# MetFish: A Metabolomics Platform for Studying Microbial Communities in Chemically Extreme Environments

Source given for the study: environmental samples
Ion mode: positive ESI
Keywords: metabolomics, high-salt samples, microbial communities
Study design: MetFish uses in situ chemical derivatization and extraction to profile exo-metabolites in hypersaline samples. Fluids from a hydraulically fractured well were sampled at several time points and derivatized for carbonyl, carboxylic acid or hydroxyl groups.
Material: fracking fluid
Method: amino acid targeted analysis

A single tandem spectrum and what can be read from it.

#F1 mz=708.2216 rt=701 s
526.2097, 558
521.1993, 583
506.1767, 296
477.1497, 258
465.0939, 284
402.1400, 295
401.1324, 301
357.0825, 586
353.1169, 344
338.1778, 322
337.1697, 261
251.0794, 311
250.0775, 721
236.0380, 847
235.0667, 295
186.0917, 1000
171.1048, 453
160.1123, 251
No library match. No confident formula. By mass alone: 160.1123 C11H14N+.
